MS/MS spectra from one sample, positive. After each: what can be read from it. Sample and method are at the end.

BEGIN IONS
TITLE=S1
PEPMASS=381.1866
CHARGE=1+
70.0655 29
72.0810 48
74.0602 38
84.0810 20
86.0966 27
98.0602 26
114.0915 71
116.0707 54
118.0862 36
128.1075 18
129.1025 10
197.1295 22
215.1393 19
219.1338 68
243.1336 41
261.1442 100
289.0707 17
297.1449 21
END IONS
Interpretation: C15H29N2O9+; most likely C15H28N2O9 as [M+H]+. No structure assigned. RT 1.3 min.
Peaks: m/z 70.0655 C4H8N+ | m/z 72.0810 C4H10N+ | m/z 74.0602 C3H8NO+ | m/z 84.0810 C5H10N+ | m/z 86.0966 C5H12N+ | m/z 98.0602 C5H8NO+ | m/z 114.0915 C6H12NO+ | m/z 116.0707 C5H10NO2+ | m/z 118.0862 C5H12NO2+ | m/z 128.1075 C7H14NO+ | m/z 129.1025 C6H13N2O+ | m/z 197.1295 C10H17N2O2+ | m/z 215.1393 C10H19N2O3+ | m/z 219.1338 C9H19N2O4+ | m/z 243.1336 C11H19N2O4+ | m/z 261.1442 C11H21N2O5+ | m/z 297.1449 C14H21N2O5+ loss of CH8O4

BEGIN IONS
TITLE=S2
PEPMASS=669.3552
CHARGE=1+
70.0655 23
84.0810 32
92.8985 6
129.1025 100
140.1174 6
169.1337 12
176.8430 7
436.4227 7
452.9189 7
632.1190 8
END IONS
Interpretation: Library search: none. Formula: undetermined. By mass alone: 169.1337 C9H17N2O+, 129.1025 C6H13N2O+, 84.0810 C5H10N+, 70.0655 C4H8N+. RT 1.2 min.

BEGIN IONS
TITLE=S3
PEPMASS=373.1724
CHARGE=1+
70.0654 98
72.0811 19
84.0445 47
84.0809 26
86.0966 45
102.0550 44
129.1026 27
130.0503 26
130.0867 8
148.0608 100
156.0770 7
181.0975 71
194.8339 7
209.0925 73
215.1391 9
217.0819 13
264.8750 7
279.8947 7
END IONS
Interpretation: C15H25N4O7+; most likely C15H24N4O7 as [M+H]+. No structure assigned. RT 1.4 min.
Peaks: m/z 70.0654 C4H8N+ | m/z 72.0811 C4H10N+ | m/z 84.0445 C4H6NO+ | m/z 84.0809 C5H10N+ | m/z 86.0966 C5H12N+ | m/z 102.0550 C4H8NO2+ | m/z 129.1026 C6H13N2O+ | m/z 130.0503 C5H8NO3+ | m/z 130.0867 C6H12NO2+ | m/z 148.0608 C5H10NO4+ | m/z 156.0770 C6H10N3O2+ | m/z 181.0975 C9H13N2O2+ | m/z 209.0925 C10H13N2O3+ | m/z 215.1391 C10H19N2O3+ | m/z 217.0819 C8H13N2O5+

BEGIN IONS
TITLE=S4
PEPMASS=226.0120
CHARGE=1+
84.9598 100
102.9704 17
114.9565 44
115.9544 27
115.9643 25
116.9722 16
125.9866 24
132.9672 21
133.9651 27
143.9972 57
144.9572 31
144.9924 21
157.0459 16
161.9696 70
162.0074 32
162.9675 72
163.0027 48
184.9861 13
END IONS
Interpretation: Likely inorganic or metal-containing ion. RT 0.4 min.

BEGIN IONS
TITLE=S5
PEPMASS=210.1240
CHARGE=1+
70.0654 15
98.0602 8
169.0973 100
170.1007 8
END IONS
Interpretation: Ion formula probably C10H16N3O2+. Another ion of the same compound would help confirm this. RT 1.2 min.
Peaks: m/z 70.0654 C4H8N+ | m/z 98.0602 C5H8NO+ | m/z 169.0973 C8H13N2O2+ loss of C2H3N

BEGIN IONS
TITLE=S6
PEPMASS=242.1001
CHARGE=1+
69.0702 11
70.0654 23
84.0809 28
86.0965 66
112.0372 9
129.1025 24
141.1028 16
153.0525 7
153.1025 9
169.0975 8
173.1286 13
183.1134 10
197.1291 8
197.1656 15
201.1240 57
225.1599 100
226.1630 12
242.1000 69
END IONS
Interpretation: Ion formula C9H17NNaO5+; adduct and structure open. RT 1.4 min.

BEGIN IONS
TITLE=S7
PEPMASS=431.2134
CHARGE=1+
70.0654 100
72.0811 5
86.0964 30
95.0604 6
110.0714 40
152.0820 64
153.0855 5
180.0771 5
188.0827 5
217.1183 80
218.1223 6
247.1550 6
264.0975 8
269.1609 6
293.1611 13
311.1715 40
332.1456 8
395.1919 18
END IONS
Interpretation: Ion formula probably C18H31N4O8+. RT 1.3 min.
Peaks: m/z 70.0654 C4H8N+ | m/z 72.0811 C4H10N+ | m/z 86.0964 C5H12N+ | m/z 95.0604 C5H7N2+ | m/z 110.0714 C5H8N3+ | m/z 152.0820 C7H10N3O+ | m/z 180.0771 C8H10N3O2+ | m/z 188.0827 C10H10N3O+ | m/z 217.1183 C9H17N2O4+ | m/z 269.1609 C12H21N4O3+ | m/z 332.1456 C13H22N3O7+ loss of C5H9NO | m/z 395.1919 C18H27N4O6+ loss of 2 H2O

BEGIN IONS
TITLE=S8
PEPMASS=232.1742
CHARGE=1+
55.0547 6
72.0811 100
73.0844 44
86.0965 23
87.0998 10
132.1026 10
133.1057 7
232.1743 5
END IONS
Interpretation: [M+H]+ of C11H22N2O3; a weak lead is ValylIsoleucine, CCC(C)C(NC(=O)C(N)C(C)C)C(=O)O or something close to it. Class: Carboxylic acids and derivatives. What was isolated is the M+1 isotope of that ion. RT 1.8 min.

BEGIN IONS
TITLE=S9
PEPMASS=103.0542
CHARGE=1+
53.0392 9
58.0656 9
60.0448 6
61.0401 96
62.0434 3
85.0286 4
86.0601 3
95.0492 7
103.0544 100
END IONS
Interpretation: Ion formula C8H7+; adduct and structure open. Another ion of the same compound would help confirm this. RT 1.1 min.

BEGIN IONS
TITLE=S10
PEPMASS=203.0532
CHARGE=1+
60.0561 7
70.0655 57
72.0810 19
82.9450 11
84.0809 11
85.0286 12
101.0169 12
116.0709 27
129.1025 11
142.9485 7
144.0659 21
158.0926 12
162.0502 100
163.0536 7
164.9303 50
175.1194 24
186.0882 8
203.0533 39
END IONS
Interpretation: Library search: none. Formula: undetermined. By mass alone: 85.0286 C4H5O2+. RT 0.5 min.

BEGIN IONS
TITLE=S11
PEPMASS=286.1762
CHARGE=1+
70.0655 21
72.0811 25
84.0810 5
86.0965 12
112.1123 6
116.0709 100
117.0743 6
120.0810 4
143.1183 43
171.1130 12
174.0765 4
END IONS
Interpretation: [M+H]+ of C13H23N3O4; a weak lead is Ala-Val-Pro, CC(N)C(=O)NC(C(=O)N1CCCC1C(=O)O)C(C)C or something close to it. Class: Carboxylic acids and derivatives. RT 1.7 min.
Peaks: m/z 70.0655 C4H8N+ | m/z 72.0811 C4H10N+ | m/z 84.0810 C5H10N+ | m/z 86.0965 C5H12N+ | m/z 112.1123 C7H14N+ | m/z 116.0709 C5H10NO2+ | m/z 143.1183 C7H15N2O+ | m/z 171.1130 C8H15N2O2+
Chance of each structure for C13H23N3O4 [M+H]+: Ala-Val-Pro, CC(N)C(=O)NC(C(=O)N1CCCC1C(=O)O)C(C)C (0.52) | Val-Ala-Pro, CC(NC(=O)C(N)C(C)C)C(=O)N1CCCC1C(=O)O (0.04) | CC(C)CC(N)C(=O)NCC(=O)N1CCCC1C(=O)O (0.04) | other (0.40)

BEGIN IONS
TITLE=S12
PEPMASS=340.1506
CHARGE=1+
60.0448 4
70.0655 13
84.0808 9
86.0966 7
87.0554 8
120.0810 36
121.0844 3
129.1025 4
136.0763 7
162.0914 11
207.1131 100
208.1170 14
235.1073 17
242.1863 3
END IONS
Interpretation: [M+H]+ of C15H21N3O6; a weak lead is Ser-Phe-Ser, NC(CO)C(=O)NC(Cc1ccccc1)C(=O)NC(CO)C(=O)O or something close to it. Class: Polypeptides. RT 1.3 min.
Peaks: m/z 70.0655 C4H8N+ | m/z 84.0808 C5H10N+ | m/z 86.0966 C5H12N+ | m/z 87.0554 C3H7N2O+ | m/z 120.0810 C8H10N+ | m/z 136.0763 C8H10NO+ | m/z 162.0914 C10H12NO+ | m/z 207.1131 C11H15N2O2+ | m/z 235.1073 C12H15N2O3+
Chance of each structure for C15H21N3O6 [M+H]+: Ser-Phe-Ser, NC(CO)C(=O)NC(Cc1ccccc1)C(=O)NC(CO)C(=O)O (0.62) | Phe-Ser-Ser, NC(Cc1ccccc1)C(=O)NC(CO)C(=O)NC(CO)C(=O)O (0.03) | other (0.35)

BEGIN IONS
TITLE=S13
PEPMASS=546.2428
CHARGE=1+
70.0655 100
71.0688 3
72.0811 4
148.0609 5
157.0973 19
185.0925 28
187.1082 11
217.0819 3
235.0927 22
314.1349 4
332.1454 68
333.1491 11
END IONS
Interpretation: C22H36N5O11+; most likely C22H35N5O11 as [M+H]+. No structure assigned. Class: Polypeptides. This scan alone may not settle the call. RT 1.6 min.
Peaks: m/z 70.0655 C4H8N+ | m/z 72.0811 C4H10N+ | m/z 148.0609 C5H10NO4+ | m/z 157.0973 C7H13N2O2+ | m/z 185.0925 C8H13N2O3+ | m/z 187.1082 C8H15N2O3+ | m/z 235.0927 C8H15N2O6+ | m/z 314.1349 C13H20N3O6+ | m/z 332.1454 C13H22N3O7+
Chance of each structure for C22H35N5O11 [M+H]+: CC(C)C(NC(=O)C(N)CC(=O)O)C(=O)N1CCCC1C(=O)NC(CO)C(=O)NC(CCC(=O)O)C(=O)O (in silico) (0.15) | other (0.85)

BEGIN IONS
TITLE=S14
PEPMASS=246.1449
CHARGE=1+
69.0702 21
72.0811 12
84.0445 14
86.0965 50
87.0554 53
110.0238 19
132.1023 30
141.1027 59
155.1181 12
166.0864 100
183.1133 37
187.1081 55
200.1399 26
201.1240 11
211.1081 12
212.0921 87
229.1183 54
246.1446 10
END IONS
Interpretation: [M+H]+ of C10H19N3O4; a weak lead is Asn-Leu, CC(C)CC(NC(=O)C(N)CC(N)=O)C(=O)O or something close to it. Class: Carboxylic acids and derivatives. RT 1.2 min.
Peaks: m/z 69.0702 C5H9+ | m/z 72.0811 C4H10N+ | m/z 84.0445 C4H6NO+ | m/z 86.0965 C5H12N+ | m/z 87.0554 C3H7N2O+ | m/z 110.0238 C5H4NO2+ | m/z 132.1023 C6H14NO2+ | m/z 141.1027 C7H13N2O+ | m/z 155.1181 C8H15N2O+ loss of C2H5NO3 | m/z 166.0864 C9H12NO2+ loss of CH8N2O2 | m/z 183.1133 C9H15N2O2+ loss of CH5NO2 | m/z 187.1081 C8H15N2O3+ loss of C2H5NO | m/z 200.1399 C9H18N3O2+ loss of CH2O2 | m/z 201.1240 C9H17N2O3+ loss of CH3NO | m/z 211.1081 C10H15N2O3+ loss of H2O + NH3 | m/z 229.1183 C10H17N2O4+ loss of NH3 | m/z 246.1446 C10H20N3O4+ (precursor)
Chance of each structure for C10H19N3O4 [M+H]+: Asn-Leu, CC(C)CC(NC(=O)C(N)CC(N)=O)C(=O)O (0.40) | Asparaginyl-Isoleucine, CCC(C)C(NC(=O)C(N)CC(N)=O)C(=O)O (0.05) | other (0.55)

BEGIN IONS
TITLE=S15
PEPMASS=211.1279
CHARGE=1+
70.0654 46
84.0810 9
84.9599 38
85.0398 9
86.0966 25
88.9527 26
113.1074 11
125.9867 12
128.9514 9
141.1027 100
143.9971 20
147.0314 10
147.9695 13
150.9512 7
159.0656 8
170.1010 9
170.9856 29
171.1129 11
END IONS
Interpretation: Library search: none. Formula: undetermined. By mass alone: 113.1074 C6H13N2+, 86.0966 C5H12N+, 84.0810 C5H10N+, 70.0654 C4H8N+. RT 1.5 min.

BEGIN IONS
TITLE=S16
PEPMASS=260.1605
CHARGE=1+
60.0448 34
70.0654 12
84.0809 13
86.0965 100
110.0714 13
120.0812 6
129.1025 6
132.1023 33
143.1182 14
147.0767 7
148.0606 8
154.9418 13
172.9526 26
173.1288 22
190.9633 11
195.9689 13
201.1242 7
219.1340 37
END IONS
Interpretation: Ion formula probably C11H22N3O4+. Class: Carboxylic acids and derivatives. RT 1.2 min.
Peaks: m/z 60.0448 C2H6NO+ | m/z 70.0654 C4H8N+ | m/z 84.0809 C5H10N+ | m/z 86.0965 C5H12N+ | m/z 110.0714 C5H8N3+ | m/z 120.0812 C8H10N+ | m/z 129.1025 C6H13N2O+ | m/z 132.1023 C6H14NO2+ | m/z 143.1182 C7H15N2O+ | m/z 147.0767 C5H11N2O3+ | m/z 148.0606 C5H10NO4+ | m/z 173.1288 C8H17N2O2+ loss of C3H5NO2 | m/z 201.1242 C9H17N2O3+ loss of C2H5NO | m/z 219.1340 C9H19N2O4+ loss of C2H3N

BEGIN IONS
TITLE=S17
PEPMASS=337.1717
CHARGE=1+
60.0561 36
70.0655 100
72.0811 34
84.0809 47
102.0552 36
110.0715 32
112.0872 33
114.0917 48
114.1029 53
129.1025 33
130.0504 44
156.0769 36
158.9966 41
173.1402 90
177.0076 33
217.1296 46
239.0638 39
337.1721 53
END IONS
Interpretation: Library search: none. Formula candidates: C12H25N4O7+ (82% of fragment height). By mass alone: 173.1402 C7H17N4O+, 156.0769 C6H10N3O2+, 130.0504 C5H8NO3+, 129.1025 C6H13N2O+, 114.1029 C5H12N3+, 114.0917 C6H12NO+, 112.0872 C5H10N3+, 110.0715 C5H8N3+, 102.0552 C4H8NO2+, 84.0809 C5H10N+, 72.0811 C4H10N+, 70.0655 C4H8N+. RT 0.6 min.

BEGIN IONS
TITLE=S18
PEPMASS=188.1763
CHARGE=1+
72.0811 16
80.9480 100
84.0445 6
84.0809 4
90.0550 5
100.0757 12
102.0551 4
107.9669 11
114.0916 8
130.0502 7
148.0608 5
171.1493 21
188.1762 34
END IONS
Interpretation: C9H22N3O+; most likely C9H21N3O as [M+H]+. No structure assigned. Much of the strong signal is not assigned to this ion. RT 0.5 min.

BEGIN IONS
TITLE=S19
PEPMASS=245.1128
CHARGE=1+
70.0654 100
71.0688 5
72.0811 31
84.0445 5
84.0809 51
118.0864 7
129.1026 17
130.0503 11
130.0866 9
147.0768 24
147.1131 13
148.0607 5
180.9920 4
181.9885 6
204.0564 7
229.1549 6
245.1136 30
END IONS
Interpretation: [M+H]+ of C10H16N2O5; a weak lead is Prolylglutamic acid, O=C(O)CCC(NC(=O)C1CCCN1)C(=O)O or something close to it. Class: Carboxylic acids and derivatives. RT 0.6 min.
Peaks: m/z 70.0654 C4H8N+ | m/z 72.0811 C4H10N+ | m/z 84.0445 C4H6NO+ | m/z 84.0809 C5H10N+ | m/z 118.0864 C5H12NO2+ | m/z 129.1026 C6H13N2O+ | m/z 130.0503 C5H8NO3+ | m/z 130.0866 C6H12NO2+ | m/z 147.0768 C5H11N2O3+ loss of C5H6O2 | m/z 147.1131 C6H15N2O2+ loss of C4H2O3 | m/z 148.0607 C5H10NO4+ loss of C5H7NO | m/z 245.1136 C10H17N2O5+ (precursor)
Chance of each structure for C10H16N2O5 [M+H]+: Prolylglutamic acid, O=C(O)CCC(NC(=O)C1CCCN1)C(=O)O (0.60) | other (0.40)

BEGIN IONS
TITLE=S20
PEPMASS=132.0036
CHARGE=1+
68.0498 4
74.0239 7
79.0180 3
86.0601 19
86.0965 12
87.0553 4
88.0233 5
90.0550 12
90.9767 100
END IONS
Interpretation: Probably not a sample metabolite as such: salt cluster ion, C3H4NO2Na2+. RT 0.5 min.

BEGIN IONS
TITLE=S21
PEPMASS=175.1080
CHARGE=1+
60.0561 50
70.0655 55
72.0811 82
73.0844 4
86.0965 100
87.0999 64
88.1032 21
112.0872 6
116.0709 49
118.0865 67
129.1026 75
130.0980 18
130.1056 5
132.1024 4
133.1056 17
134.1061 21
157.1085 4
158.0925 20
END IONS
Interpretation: Ion formula probably C7H15N2O3+. The call may need more than this one scan. RT 0.7 min.
Peaks: m/z 70.0655 C4H8N+ | m/z 72.0811 C4H10N+ | m/z 86.0965 C5H12N+ loss of C2H3NO3 | m/z 116.0709 C5H10NO2+ loss of C2H5NO | m/z 118.0865 C5H12NO2+ loss of C2H3NO | m/z 129.1026 C6H13N2O+ loss of CH2O2
Chance of each structure for C7H14N2O3 [M+H]+: Gly-Val, CC(C)C(NC(=O)CN)C(=O)O (0.36) | other (0.64)

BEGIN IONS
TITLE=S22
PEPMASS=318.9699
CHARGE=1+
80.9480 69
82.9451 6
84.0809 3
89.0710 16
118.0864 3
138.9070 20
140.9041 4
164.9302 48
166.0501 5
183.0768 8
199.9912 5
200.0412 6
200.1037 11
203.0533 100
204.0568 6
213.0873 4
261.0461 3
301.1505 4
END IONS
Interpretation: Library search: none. Formula: undetermined. Losses from the precursor: C6H12O6 to 138.9070. By mass alone: 89.0710 C3H9N2O+. RT 0.5 min.

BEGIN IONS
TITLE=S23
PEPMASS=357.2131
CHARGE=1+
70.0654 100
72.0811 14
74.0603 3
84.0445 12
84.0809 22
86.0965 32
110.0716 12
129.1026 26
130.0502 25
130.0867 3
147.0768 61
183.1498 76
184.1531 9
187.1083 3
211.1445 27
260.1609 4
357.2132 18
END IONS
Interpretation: [M+H]+ of C16H28N4O5; a weak lead is Ile-Pro-Gln, CCC(C)C(N)C(=O)N1CCCC1C(=O)NC(CCC(N)=O)C(=O)O or something close to it. RT 0.9 min.
Peaks: m/z 70.0654 C4H8N+ | m/z 72.0811 C4H10N+ | m/z 84.0445 C4H6NO+ | m/z 84.0809 C5H10N+ | m/z 86.0965 C5H12N+ | m/z 110.0716 C5H8N3+ | m/z 129.1026 C6H13N2O+ | m/z 130.0502 C5H8NO3+ | m/z 147.0768 C5H11N2O3+ | m/z 183.1498 C10H19N2O+ | m/z 211.1445 C11H19N2O2+ | m/z 357.2132 C16H29N4O5+ (precursor)
Chance of each structure for C16H28N4O5 [M+H]+: Leu-Pro-Gln, CC(C)CC(N)C(=O)N1CCCC1C(=O)NC(CCC(N)=O)C(=O)O (0.24) | Ile-Pro-Gln, CCC(C)C(N)C(=O)N1CCCC1C(=O)NC(CCC(N)=O)C(=O)O (0.15) | other (0.61)

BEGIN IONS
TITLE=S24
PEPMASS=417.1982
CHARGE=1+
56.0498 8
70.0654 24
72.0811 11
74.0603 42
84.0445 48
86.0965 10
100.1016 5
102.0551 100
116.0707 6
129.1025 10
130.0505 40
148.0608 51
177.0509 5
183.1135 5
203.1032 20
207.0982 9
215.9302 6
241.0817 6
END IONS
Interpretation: Ion formula probably C17H29N4O8+. RT 1.7 min.
Peaks: m/z 56.0498 C3H6N+ | m/z 70.0654 C4H8N+ | m/z 72.0811 C4H10N+ | m/z 74.0603 C3H8NO+ | m/z 84.0445 C4H6NO+ | m/z 86.0965 C5H12N+ | m/z 102.0551 C4H8NO2+ | m/z 116.0707 C5H10NO2+ | m/z 129.1025 C6H13N2O+ | m/z 130.0505 C5H8NO3+ | m/z 148.0608 C5H10NO4+ | m/z 177.0509 C5H9N2O5+ | m/z 183.1135 C9H15N2O2+ | m/z 203.1032 C8H15N2O4+ | m/z 207.0982 C7H15N2O5+ | m/z 241.0817 C10H13N2O5+

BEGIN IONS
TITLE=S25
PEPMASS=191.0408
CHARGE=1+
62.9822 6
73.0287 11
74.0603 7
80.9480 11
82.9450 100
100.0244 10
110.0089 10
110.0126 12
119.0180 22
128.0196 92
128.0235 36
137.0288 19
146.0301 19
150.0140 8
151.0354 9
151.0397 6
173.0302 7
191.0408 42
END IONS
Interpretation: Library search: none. Formula: undetermined. RT 0.5 min.

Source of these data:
Source: Staphylococcus aureus
MS platform: Q Exactive
Preparation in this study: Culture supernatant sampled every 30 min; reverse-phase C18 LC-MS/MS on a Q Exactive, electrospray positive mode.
This injection: material: culture supernatant; medium: RPMI + 10% LB; time: 90 min; method: C18 reverse phase, positive ESI, Q Exactive; strain: USA300
Project: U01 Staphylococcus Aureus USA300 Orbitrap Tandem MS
